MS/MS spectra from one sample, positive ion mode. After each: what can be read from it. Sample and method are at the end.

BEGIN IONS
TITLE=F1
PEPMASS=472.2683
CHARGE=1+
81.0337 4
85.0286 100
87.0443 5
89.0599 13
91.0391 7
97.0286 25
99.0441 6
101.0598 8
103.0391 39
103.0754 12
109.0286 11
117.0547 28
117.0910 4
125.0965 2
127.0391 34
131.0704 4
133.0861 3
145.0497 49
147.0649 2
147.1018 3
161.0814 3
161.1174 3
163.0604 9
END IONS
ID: Ranked ion formulas (unconfirmed): C27H38NO6+ (score 0.15, explains 100%). Small ions: 163.0604 C6H11O5+, 127.0391 C6H7O3+, 117.0547 C5H9O3+, 109.0286 C6H5O2+, 103.0754 C5H11O2+, 103.0391 C4H7O3+, 101.0598 C5H9O2+, 99.0441 C5H7O2+, 97.0286 C5H5O2+, 91.0391 C3H7O3+, 89.0599 C4H9O2+, 85.0286 C4H5O2+. RT = 217 s

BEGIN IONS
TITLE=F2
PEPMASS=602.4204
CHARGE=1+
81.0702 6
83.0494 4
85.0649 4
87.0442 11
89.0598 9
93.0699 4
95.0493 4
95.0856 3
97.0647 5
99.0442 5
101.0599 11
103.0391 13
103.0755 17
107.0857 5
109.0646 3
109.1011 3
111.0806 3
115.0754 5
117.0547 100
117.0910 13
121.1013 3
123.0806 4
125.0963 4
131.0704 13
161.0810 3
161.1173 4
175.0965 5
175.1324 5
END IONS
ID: Ranked ion formulas (unconfirmed): C39H56NO4+ (score 0.53, explains 100%). If C39H56NO4+: assigned ions: 175.1324 C9H19O3+, 175.0965 C8H15O4+, 161.1173 C8H17O3+, 131.0704 C6H11O3+, 125.0963 C8H13O+, 123.0806 C8H11O+, 117.0910 C6H13O2+, 117.0547 C5H9O3+, 115.0754 C6H11O2+, 107.0857 C8H11+, 103.0755 C5H11O2+, 103.0391 C4H7O3+, 101.0599 C5H9O2+, 99.0442 C5H7O2+, 97.0647 C6H9O+, 87.0442 C4H7O2+, 83.0494 C5H7O+, 81.0702 C6H9+. RT = 267 s

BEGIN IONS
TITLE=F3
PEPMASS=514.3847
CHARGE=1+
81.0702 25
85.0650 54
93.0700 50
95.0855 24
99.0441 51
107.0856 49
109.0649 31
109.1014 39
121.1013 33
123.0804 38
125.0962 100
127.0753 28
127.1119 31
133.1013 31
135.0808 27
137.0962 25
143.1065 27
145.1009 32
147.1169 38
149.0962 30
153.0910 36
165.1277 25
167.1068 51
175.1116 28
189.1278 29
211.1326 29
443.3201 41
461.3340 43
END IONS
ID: Ranked ion formulas (unconfirmed): C27H52N3O6+ (score 0.09, explains 90%). Small ions: 165.1277 C11H17O+, 149.0962 C10H13O+, 147.1169 C11H15+, 145.1009 C11H13+, 137.0962 C9H13O+, 135.0808 C9H11O+, 133.1013 C10H13+, 127.1119 C8H15O+, 127.0753 C7H11O2+, 125.0962 C8H13O+, 123.0804 C8H11O+, 121.1013 C9H13+, 109.1014 C8H13+, 109.0649 C7H9O+, 107.0856 C8H11+, 99.0441 C5H7O2+, 95.0855 C7H11+, 93.0700 C7H9+, 85.0650 C5H9O+, 81.0702 C6H9+. RT = 282 s

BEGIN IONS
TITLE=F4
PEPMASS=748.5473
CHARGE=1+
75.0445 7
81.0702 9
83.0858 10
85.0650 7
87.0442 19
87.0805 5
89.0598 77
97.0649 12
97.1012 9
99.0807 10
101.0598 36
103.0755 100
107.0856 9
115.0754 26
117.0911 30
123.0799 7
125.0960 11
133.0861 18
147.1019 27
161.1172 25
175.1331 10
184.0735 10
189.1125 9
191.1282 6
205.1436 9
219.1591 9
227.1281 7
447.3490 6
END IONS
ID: Ranked ion formulas (unconfirmed): C40H79NO9P+ (score 0.39, explains 100%). Small ions: 161.1172 C8H17O3+, 147.1019 C7H15O3+, 133.0861 C6H13O3+, 125.0960 C8H13O+, 117.0911 C6H13O2+, 115.0754 C6H11O2+, 107.0856 C8H11+, 103.0755 C5H11O2+, 101.0598 C5H9O2+, 99.0807 C6H11O+, 97.1012 C7H13+, 97.0649 C6H9O+, 89.0598 C4H9O2+, 87.0805 C5H11O+, 87.0442 C4H7O2+, 85.0650 C5H9O+, 83.0858 C6H11+, 81.0702 C6H9+, 75.0445 C3H7O2+. Often a marker: 133.0861 (polyethylene glycol unit), 89.0598 (polyethylene glycol unit); isomers are possible. RT = 294 s

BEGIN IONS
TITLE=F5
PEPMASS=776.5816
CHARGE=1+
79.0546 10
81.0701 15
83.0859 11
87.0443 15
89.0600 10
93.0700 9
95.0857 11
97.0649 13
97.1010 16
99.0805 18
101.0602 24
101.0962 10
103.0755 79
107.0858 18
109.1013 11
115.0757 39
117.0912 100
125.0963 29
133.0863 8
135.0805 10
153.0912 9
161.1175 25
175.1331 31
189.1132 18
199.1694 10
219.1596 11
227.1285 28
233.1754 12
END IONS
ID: Small ions: 161.1175 C8H17O3+, 135.0805 C9H11O+, 133.0863 C6H13O3+, 125.0963 C8H13O+, 117.0912 C6H13O2+, 115.0757 C6H11O2+, 109.1013 C8H13+, 107.0858 C8H11+, 103.0755 C5H11O2+, 101.0962 C6H13O+, 101.0602 C5H9O2+, 99.0805 C6H11O+, 97.1010 C7H13+, 97.0649 C6H9O+, 95.0857 C7H11+, 93.0700 C7H9+, 89.0600 C4H9O2+, 87.0443 C4H7O2+, 83.0859 C6H11+, 81.0701 C6H9+, 79.0546 C6H7+. RT = 328 s

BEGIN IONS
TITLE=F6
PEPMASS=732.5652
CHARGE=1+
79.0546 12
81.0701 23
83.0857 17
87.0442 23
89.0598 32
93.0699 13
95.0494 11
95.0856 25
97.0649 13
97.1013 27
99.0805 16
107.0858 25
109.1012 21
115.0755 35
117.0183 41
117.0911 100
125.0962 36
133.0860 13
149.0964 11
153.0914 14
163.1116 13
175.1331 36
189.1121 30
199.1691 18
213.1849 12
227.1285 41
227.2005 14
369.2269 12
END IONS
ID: Ranked ion formulas (unconfirmed): C40H78NO10+ (score 0.31, explains 100%). Small ions: 149.0964 C10H13O+, 133.0860 C6H13O3+, 125.0962 C8H13O+, 117.0911 C6H13O2+, 115.0755 C6H11O2+, 109.1012 C8H13+, 107.0858 C8H11+, 99.0805 C6H11O+, 97.1013 C7H13+, 97.0649 C6H9O+, 95.0856 C7H11+, 95.0494 C6H7O+, 93.0699 C7H9+, 89.0598 C4H9O2+, 87.0442 C4H7O2+, 83.0857 C6H11+, 81.0701 C6H9+, 79.0546 C6H7+. Often a marker: 89.0598 (polyethylene glycol unit); isomers are possible. RT = 335 s

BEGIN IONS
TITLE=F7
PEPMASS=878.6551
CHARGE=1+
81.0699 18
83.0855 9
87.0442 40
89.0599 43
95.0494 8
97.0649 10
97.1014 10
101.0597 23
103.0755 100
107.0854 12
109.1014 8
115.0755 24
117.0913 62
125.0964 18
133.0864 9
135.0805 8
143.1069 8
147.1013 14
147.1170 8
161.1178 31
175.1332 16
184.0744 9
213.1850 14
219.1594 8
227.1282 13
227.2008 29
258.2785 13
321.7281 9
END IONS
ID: Small ions: 161.1178 C8H17O3+, 147.1170 C11H15+, 143.1069 C8H15O2+, 135.0805 C9H11O+, 133.0864 C6H13O3+, 125.0964 C8H13O+, 117.0913 C6H13O2+, 115.0755 C6H11O2+, 109.1014 C8H13+, 107.0854 C8H11+, 103.0755 C5H11O2+, 101.0597 C5H9O2+, 97.1014 C7H13+, 97.0649 C6H9O+, 95.0494 C6H7O+, 89.0599 C4H9O2+, 87.0442 C4H7O2+, 83.0855 C6H11+, 81.0699 C6H9+. Often a marker: 89.0599 (polyethylene glycol unit); isomers are possible. RT = 341 s

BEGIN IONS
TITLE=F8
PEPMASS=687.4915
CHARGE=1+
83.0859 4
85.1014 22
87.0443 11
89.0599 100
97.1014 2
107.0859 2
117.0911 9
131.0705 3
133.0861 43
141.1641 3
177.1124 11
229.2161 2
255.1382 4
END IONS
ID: [M+H]+ of C34H70O13; a weak lead is CCCCCCCCCCOCCOCCOCCOCCOCCOCCOCCOCCOCCOCCOCCOCCO or something close to it. RT = 351 s.
Candidates for C34H70O13 [M+H]+, with the chance of each: CCCCCCCCCCOCCOCCOCCOCCOCCOCCOCCOCCOCCOCCOCCOCCO (69%); none of these (31%)
Annotated peaks: 85.1014 C6H13+; 87.0443 C4H7O2+; 89.0599 C4H9O2+; 117.0911 C6H13O2+; 133.0861 C6H13O3+; 177.1124 C8H17O4+

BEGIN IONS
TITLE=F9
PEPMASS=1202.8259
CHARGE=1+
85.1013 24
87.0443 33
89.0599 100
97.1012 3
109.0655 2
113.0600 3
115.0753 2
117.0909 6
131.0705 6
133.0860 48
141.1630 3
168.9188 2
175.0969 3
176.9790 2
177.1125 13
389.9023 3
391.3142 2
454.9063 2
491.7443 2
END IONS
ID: Small ions: 133.0860 C6H13O3+, 131.0705 C6H11O3+, 89.0599 C4H9O2+, 87.0443 C4H7O2+, 85.1013 C6H13+. Often a marker: 133.0860 (polyethylene glycol unit), 89.0599 (polyethylene glycol unit); isomers are possible. RT = 362 s

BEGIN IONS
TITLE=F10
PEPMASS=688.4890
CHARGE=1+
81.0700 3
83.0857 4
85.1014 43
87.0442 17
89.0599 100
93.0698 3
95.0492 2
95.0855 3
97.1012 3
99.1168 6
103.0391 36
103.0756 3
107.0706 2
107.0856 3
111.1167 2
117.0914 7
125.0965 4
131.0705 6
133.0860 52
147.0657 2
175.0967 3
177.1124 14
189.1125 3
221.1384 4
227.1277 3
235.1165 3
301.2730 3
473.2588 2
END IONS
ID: Likely formula C33H66O13 ([M+NH4]+, ion C33H70NO13+). RT = 373 s.
Candidates for C33H66O13 [M+NH4]+, with the chance of each: CCCCCCCCCCOCCOCCOCCOCCOCCOCCOCCOCCOCCOCCOCCC(=O)O (34%); CCCCCCCCCCOCCOCCOCCOCCOCCOCCOCCOCCOCCOCCOCC(=O)OC (13%); none of these (53%)
Annotated peaks: 85.1014 C6H13+; 87.0442 C4H7O2+; 89.0599 C4H9O2+; 99.1168 C7H15+; 103.0391 C4H7O3+; 117.0914 C6H13O2+; 131.0705 C6H11O3+; 133.0860 C6H13O3+; 177.1124 C8H17O4+

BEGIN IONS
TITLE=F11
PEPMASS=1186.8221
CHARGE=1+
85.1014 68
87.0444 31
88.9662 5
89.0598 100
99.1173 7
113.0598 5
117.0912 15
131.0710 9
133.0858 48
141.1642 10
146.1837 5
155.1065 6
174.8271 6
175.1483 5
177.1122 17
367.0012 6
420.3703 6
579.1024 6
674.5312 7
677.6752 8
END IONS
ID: Small ions: 141.1642 C10H21+, 131.0710 C6H11O3+, 117.0912 C6H13O2+, 113.0598 C6H9O2+, 99.1173 C7H15+, 89.0598 C4H9O2+, 87.0444 C4H7O2+, 85.1014 C6H13+. Often a marker: 89.0598 (polyethylene glycol unit); isomers are possible. RT = 395 s

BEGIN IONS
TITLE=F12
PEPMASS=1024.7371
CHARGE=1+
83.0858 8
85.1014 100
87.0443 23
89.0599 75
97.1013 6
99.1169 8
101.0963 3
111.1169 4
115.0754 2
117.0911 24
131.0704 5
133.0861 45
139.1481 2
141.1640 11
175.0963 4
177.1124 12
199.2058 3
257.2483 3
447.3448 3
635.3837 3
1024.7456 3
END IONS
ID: [M+NH4]+ of C50H102O19; a weak lead is CCCCCCCCCCCCCCOCCOCCOCCOCCOCCOCCOCCOCCOCCOCCOCCOCCOCCOCCOCCOCCOCCOCCO or something close to it. RT = 413 s.
Candidates for C50H102O19 [M+NH4]+, with the chance of each: CCCCCCCCCCCCCCOCCOCCOCCOCCOCCOCCOCCOCCOCCOCCOCCOCCOCCOCCOCCOCCOCCOCCO (33%); none of these (67%)
Annotated peaks: 83.0858 C6H11+; 85.1014 C6H13+; 87.0443 C4H7O2+; 89.0599 C4H9O2+; 97.1013 C7H13+; 99.1169 C7H15+; 117.0911 C6H13O2+; 131.0704 C6H11O3+; 133.0861 C6H13O3+; 141.1640 C10H21+; 177.1124 C8H17O4+; 1024.7456 precursor

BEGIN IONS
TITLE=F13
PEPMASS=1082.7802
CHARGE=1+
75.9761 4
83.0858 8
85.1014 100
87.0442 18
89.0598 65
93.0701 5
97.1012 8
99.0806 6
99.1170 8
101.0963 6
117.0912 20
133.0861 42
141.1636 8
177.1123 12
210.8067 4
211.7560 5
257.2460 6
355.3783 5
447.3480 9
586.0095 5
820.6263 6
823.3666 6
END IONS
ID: Tentative composition C53H112NO20+. RT = 429 s.
Candidates for C53H108O20 [M+NH4]+, with the chance of each: CCCCCCCCCCCCCCCOCCOCCOCCOCCOCCOCCOCCOCCOCCOCCOCCOCCOCCOCCOCCOCCOCCOCCOCCO (23%); CCCCCCCCCCCCCOCC(C)OCC(C)OCCOCCOCCOCCOCCOCCOCCOCCOCCOCCOCCOCCOCCOCCOCCOCCOCCO (in silico) (3%); CCCCCCCCCCCCOCCOCCOCCOCCOCCOCCOCCOCCOCCOCCOCCOCCOCCOCCOCCOCCOCCOCCOCCOC(C)C (in silico) (3%); none of these (71%)
Annotated peaks: 83.0858 C6H11+; 85.1014 C6H13+; 87.0442 C4H7O2+; 89.0598 C4H9O2+; 93.0701 C7H9+; 97.1012 C7H13+; 99.0806 C6H11O+; 99.1170 C7H15+; 101.0963 C6H13O+; 117.0912 C6H13O2+; 133.0861 C6H13O3+; 141.1636 C10H21+; 177.1123 C8H17O4+; 447.3480 C28H47O4+

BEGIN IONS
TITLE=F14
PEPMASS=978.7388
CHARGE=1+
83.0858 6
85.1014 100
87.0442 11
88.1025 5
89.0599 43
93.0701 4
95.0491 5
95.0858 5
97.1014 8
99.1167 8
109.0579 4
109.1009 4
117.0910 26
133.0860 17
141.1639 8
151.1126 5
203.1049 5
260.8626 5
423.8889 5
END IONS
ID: Small ions: 151.1126 C10H15O+, 141.1639 C10H21+, 133.0860 C6H13O3+, 117.0910 C6H13O2+, 99.1167 C7H15+, 97.1014 C7H13+, 95.0858 C7H11+, 95.0491 C6H7O+, 89.0599 C4H9O2+, 87.0442 C4H7O2+, 85.1014 C6H13+, 83.0858 C6H11+. Often a marker: 133.0860 (polyethylene glycol unit), 89.0599 (polyethylene glycol unit); isomers are possible. RT = 464 s

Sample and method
Source given for the study: Homo sapiens
Instrument: Q Exactive
Preparation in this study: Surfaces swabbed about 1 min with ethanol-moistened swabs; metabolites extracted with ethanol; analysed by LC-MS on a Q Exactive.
Setting: house
Extract: ethanol
Material: surface swab
Study: Homechem LCMS data
Accession: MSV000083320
